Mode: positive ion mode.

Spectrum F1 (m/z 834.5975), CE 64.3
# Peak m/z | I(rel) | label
104.1048 | 4.93 | 
105.0689 | 4.47 | C8H9+
124.9988 | 42.80 | C2H6O4P+
146.9805 | 7.15 | 
162.9466 | 3.07 | 
184.0719 | 100.00 | C5H15NO4P+
185.0750 | 7.34 | 
561.8805 | 3.26 | 
Assignment: Likely the lipid PC 40:6 (C48H84NO8P, [M+H]+). tR 11.1 min.

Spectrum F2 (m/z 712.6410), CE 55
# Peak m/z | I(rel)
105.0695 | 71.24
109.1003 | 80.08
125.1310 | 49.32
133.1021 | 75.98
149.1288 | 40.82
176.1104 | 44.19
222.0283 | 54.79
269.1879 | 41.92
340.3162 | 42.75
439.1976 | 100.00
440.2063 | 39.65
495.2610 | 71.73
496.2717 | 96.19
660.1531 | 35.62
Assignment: Tentative composition C43H86NO6+. Some main peaks are unassigned, so the spectrum may be mixed. tR 11.5 min.

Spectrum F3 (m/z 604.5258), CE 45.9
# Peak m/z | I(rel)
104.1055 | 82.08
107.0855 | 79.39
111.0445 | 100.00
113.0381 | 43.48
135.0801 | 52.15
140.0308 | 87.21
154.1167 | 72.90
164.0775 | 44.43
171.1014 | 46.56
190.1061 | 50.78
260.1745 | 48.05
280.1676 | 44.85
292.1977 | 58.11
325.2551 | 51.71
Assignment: Small ions: 135.0801 C9H11O+, 113.0381 C9H5+, 107.0855 C8H11+. tR 10.7 min.

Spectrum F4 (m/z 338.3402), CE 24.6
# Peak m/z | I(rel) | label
100.0750 | 100.00 | C5H10NO+
107.0837 | 74.17 | 
109.1002 | 34.42 | C8H13+
111.0789 | 80.22 | C7H11O+
111.1176 | 41.50 | 
114.0897 | 65.92 | C6H12NO+
121.1005 | 66.36 | C9H13+
123.1138 | 28.03 | 
125.0951 | 50.73 | C8H13O+
135.1164 | 85.64 | C10H15+
142.1195 | 27.44 | 
209.1892 | 31.76 | C14H25O+
303.2966 | 23.32 | 
338.3386 | 32.23 | C22H44NO+ precursor
Assignment: Ion C22H44NO+, likely [M+H]+ of C22H43NO; structure open. Class: Fatty Acyls. This scan alone may not settle the call. tR 10.6 min.

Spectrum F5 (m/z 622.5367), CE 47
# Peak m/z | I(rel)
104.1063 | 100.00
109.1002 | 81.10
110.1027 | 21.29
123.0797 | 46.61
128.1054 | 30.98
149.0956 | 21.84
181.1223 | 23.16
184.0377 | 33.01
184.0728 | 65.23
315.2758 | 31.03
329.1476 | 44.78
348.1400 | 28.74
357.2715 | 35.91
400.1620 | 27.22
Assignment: Small ions: 149.0956 C10H13O+, 123.0797 C8H11O+, 109.1002 C8H13+, 104.1063 C5H14NO+. tR 10.7 min.

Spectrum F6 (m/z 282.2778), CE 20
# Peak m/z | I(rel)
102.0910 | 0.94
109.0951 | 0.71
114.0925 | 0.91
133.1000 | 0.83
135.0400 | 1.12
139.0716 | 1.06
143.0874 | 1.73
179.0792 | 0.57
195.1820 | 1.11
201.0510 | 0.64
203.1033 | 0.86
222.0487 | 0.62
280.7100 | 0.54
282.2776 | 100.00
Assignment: Tentative composition C18H36NO+. May be an in-source fragment. tR 10.8 min.

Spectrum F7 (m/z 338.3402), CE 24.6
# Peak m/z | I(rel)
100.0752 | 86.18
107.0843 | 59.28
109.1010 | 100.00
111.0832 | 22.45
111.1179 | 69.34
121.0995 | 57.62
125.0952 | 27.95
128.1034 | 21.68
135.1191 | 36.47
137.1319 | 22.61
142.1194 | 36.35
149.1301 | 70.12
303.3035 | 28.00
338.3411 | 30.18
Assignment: Tentative composition C22H44NO+. This spectrum alone may not be enough to confirm it. tR 11.3 min.

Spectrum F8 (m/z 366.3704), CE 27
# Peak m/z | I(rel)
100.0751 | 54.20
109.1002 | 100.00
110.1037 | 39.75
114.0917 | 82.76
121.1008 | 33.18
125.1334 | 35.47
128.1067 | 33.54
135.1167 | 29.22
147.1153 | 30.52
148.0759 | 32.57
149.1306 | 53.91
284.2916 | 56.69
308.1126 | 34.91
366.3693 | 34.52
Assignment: Small ions: 147.1153 C11H15+, 128.1067 C7H14NO+, 121.1008 C9H13+, 109.1002 C8H13+, 100.0751 C5H10NO+. tR 10.3 min.

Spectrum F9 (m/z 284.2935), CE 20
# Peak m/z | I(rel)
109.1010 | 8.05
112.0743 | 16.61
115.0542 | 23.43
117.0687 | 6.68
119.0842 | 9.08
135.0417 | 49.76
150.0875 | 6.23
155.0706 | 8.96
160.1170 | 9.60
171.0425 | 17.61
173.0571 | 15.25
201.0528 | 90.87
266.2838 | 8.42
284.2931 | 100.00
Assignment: Not annotated. tR 10.2 min.

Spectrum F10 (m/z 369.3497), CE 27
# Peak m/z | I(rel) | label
105.0689 | 47.41 | C8H9+
107.0842 | 55.52 | C8H11+
109.1004 | 100.00 | C8H13+
119.0849 | 26.05 | C9H11+
121.0986 | 44.53 | 
123.1149 | 28.76 | 
133.0988 | 17.09 | 
135.1151 | 63.87 | C10H15+
147.1156 | 92.97 | C11H15+
149.1306 | 38.33 | C11H17+
161.1301 | 69.38 | 
163.1473 | 20.75 | C12H19+
175.1458 | 18.36 | 
215.1770 | 21.35 | 
Assignment: Composition C27H45+; not identified further. Class: Steroids and steroid derivatives. This scan alone may not settle the call. tR 10.2 min.

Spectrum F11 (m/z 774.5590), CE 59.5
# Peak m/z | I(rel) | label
104.1049 | 5.49 | 
124.9983 | 16.35 | C2H6O4P+
162.9463 | 4.29 | 
184.0719 | 100.00 | C5H15NO4P+
Assignment: Ion C42H81NO9P+, likely [M+H]+ of C42H80NO9P; structure open. Class: Glycerophospholipids. tR 10.8 min.

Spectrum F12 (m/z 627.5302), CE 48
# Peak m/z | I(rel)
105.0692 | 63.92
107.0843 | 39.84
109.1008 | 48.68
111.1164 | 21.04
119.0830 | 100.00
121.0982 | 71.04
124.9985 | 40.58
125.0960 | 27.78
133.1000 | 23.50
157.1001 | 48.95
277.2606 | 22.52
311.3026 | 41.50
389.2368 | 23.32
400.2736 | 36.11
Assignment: Tentative composition C41H71O4+. Some main peaks are unassigned, so the spectrum may be mixed. tR 11.5 min.

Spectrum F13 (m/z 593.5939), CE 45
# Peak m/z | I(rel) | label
282.2727 | 3.81 | 
309.3242 | 10.93 | C20H41N2+
310.3080 | 100.00 | C20H40NO+
311.3117 | 3.03 | 
Assignment: [M+H]+ of C38H76N2O2; a weak lead is CCCCCCCCCCCCCCCCCC(=O)NCCNC(=O)CCCCCCCCCCCCCCCCC or something close to it. Class: Fatty Acyls. tR 11.1 min.
Ranked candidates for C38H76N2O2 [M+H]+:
- CCCCCCCCCCCCCCCCCC(=O)NCCNC(=O)CCCCCCCCCCCCCCCCC: 0.43
- other: 0.57

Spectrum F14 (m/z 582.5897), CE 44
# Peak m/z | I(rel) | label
281.2923 | 14.94 | C18H37N2+
282.2776 | 100.00 | C18H36NO+
283.2787 | 3.62 | 
Assignment: Tentative composition C36H76N3O2+. tR 10.7 min.
Ranked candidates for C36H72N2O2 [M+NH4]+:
- N-[2-(hexadecanoylamino)ethyl]octadecanamide, CCCCCCCCCCCCCCCCCC(=O)NCCNC(=O)CCCCCCCCCCCCCCC: 0.43
- other: 0.57

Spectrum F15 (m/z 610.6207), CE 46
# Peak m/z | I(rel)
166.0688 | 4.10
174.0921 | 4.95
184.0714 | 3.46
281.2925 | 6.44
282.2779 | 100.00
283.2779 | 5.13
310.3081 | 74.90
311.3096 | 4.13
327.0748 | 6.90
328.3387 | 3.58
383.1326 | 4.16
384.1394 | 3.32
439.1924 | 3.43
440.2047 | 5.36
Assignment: Candidate ion formulas, none certain: C38H80N3O2+ (score 0.39, explains 43%). tR 10.9 min.

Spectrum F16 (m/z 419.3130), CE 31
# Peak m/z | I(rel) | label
105.0681 | 4.65 | 
107.0849 | 10.02 | C8H11+
109.1002 | 6.70 | C8H13+
119.0827 | 5.94 | 
121.0981 | 7.23 | 
135.1165 | 4.63 | C10H15+
147.1156 | 5.73 | C11H15+
149.0226 | 100.00 | C8H5O3+
149.1289 | 4.03 | 
150.0267 | 10.02 | 
177.1598 | 4.69 | 
238.1055 | 4.48 | 
251.0431 | 6.38 | 
359.2477 | 3.98 | 
Assignment: Ion C26H43O4+, likely [M+H]+ of C26H42O4; structure open. Class: Benzene and substituted derivatives. tR 10.2 min.

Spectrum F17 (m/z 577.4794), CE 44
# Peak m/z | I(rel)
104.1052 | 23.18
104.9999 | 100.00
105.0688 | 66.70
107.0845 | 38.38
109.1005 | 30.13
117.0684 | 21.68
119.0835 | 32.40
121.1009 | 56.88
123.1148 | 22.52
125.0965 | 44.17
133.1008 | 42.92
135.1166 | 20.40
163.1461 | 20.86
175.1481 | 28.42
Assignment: Small ions: 135.1166 C10H15+, 133.1008 C10H13+, 121.1009 C9H13+, 109.1005 C8H13+, 107.0845 C8H11+, 105.0688 C8H9+. tR 10.5 min.

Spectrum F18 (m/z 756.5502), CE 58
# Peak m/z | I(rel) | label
124.9986 | 8.37 | C2H6O4P+
146.9816 | 3.44 | 
166.0629 | 3.72 | 
184.0720 | 100.00 | C5H15NO4P+
185.0742 | 3.26 | 
309.2879 | 3.01 | 
Assignment: Tentative composition C42H79NO8P+. Another ion of the same compound would help confirm this. tR 10.9 min.

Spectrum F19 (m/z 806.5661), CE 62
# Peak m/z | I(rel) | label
104.1041 | 3.71 | 
121.0991 | 5.23 | 
124.9991 | 12.37 | C2H6O4P+
127.0709 | 3.83 | 
146.9801 | 4.81 | 
147.1155 | 6.40 | C11H15+
184.0718 | 100.00 | C5H15NO4P+
185.0712 | 5.78 | 
186.0770 | 4.22 | 
203.0532 | 6.98 | 
262.2522 | 4.25 | C18H32N+
264.2657 | 10.17 | 
266.2840 | 5.20 | 
280.2611 | 4.27 | C18H34NO+
Assignment: Ion C46H81NO8P+, likely [M+H]+ of C46H80NO8P; structure open. Class: Glycerophospholipids. tR 11.6 min.

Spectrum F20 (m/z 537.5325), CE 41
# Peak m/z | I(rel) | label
281.2925 | 9.80 | C18H37N2+
282.2773 | 100.00 | C18H36NO+
283.2793 | 11.83 | 
284.2924 | 3.61 | 
Assignment: [M+H]+ of C34H68N2O2; a weak lead is N-[2-(hexadecanoylamino)ethyl]hexadecanamide, CCCCCCCCCCCCCCCC(=O)NCCNC(=O)CCCCCCCCCCCCCCC or something close to it. Class: Fatty Acyls. tR 11.5 min.
Ranked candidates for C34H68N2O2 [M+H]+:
- N-[2-(hexadecanoylamino)ethyl]hexadecanamide, CCCCCCCCCCCCCCCC(=O)NCCNC(=O)CCCCCCCCCCCCCCC: 0.39
- other: 0.61

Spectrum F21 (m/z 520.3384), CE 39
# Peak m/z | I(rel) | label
104.1063 | 100.00 | C5H14NO+
121.0976 | 5.67 | 
124.9985 | 16.66 | C2H6O4P+
166.0632 | 17.94 | C12H8N+
181.0265 | 6.15 | 
184.0717 | 97.12 | C5H15NO4P+
185.0754 | 5.58 | 
236.2350 | 5.11 | C16H30N+
240.0987 | 6.11 | C8H19NO5P+
264.2672 | 93.26 | C18H34N+
265.2705 | 12.84 | 
281.2924 | 9.11 | 
282.2944 | 12.26 | 
318.2008 | 5.28 | 
Assignment: Tentative composition C26H51NO7P+. tR 10.8 min.

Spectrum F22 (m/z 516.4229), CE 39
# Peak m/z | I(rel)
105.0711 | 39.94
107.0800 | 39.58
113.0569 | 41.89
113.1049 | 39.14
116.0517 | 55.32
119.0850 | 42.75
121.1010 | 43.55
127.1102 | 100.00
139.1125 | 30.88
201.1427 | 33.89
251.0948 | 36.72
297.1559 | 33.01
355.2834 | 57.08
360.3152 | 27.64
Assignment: Tentative composition C29H58NO6+. This spectrum alone may not be enough to confirm it. tR 10.6 min.

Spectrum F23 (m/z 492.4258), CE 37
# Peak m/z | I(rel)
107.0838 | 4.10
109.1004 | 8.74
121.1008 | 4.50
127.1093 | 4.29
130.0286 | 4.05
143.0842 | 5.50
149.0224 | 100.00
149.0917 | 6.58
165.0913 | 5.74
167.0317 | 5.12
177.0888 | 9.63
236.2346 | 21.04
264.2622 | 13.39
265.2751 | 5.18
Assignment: Small ions: 149.0917 C5H13N2O3+, 143.0842 C11H11+, 109.1004 C8H13+. tR 10.5 min.

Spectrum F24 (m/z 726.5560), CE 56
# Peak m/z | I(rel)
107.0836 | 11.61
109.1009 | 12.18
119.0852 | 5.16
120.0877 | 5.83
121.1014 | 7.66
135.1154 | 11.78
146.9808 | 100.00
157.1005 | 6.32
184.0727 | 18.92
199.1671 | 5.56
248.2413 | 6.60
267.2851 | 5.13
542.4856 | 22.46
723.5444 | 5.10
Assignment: Small ions: 157.1005 C12H13+, 135.1154 C10H15+, 119.0852 C9H11+, 109.1009 C8H13+. tR 10.8 min.

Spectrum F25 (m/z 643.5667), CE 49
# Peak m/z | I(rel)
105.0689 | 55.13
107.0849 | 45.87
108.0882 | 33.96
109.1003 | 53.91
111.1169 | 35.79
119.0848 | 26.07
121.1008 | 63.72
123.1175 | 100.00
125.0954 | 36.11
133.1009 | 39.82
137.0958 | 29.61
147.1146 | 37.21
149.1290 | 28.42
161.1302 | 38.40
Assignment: Small ions: 137.0958 C9H13O+, 133.1009 C10H13+, 125.0954 C8H13O+, 121.1008 C9H13+, 119.0848 C9H11+, 109.1003 C8H13+, 107.0849 C8H11+, 105.0689 C8H9+. tR 10.4 min.

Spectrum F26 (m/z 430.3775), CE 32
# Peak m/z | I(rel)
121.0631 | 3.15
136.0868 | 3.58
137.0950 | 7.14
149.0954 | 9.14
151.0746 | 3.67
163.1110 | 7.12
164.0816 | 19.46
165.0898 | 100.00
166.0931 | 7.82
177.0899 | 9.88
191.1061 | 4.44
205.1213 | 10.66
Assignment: Small ions: 163.1110 C11H15O+, 149.0954 C10H13O+, 137.0950 C9H13O+. tR 10.5 min.

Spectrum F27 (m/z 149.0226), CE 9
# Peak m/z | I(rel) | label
107.0840 | 5.02 | 
108.0875 | 1.86 | 
115.0520 | 1.12 | 
121.0285 | 20.95 | C7H5O2+ loss of CO
122.0298 | 2.21 | 
132.0999 | 4.57 | 
132.9707 | 5.09 | 
133.0117 | 1.13 | 
133.0639 | 2.05 | 
149.0224 | 100.00 | C8H5O3+ precursor
Assignment: Tentative composition C8H5O3+. May be an in-source fragment. tR 10.5 min.

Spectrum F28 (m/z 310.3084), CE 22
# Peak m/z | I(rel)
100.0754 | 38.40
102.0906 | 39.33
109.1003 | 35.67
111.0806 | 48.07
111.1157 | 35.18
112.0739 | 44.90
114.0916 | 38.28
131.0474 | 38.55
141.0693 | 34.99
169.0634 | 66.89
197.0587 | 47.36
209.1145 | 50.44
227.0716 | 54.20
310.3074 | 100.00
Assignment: Small ions: 111.1157 C8H15+, 109.1003 C8H13+, 102.0906 C5H12NO+, 100.0754 C5H10NO+. tR 10.1 min.

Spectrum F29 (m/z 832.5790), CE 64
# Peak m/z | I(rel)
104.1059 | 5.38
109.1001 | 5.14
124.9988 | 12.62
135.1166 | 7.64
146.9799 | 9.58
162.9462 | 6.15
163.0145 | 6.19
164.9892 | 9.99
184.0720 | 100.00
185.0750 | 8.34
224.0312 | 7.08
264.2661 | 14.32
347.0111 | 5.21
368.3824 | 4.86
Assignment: Small ions: 109.1001 C8H13+, 104.1059 C5H14NO+. tR 11.5 min.

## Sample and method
Organism or sample type: Homo sapiens
Mass spectrometer: Agilent 6550 QTOF
Sample: clinical group: unexplained infertility; method: RPLC positive mode; material: follicular fluid; fertility status: UI; sample source: Follicular fluid
Project: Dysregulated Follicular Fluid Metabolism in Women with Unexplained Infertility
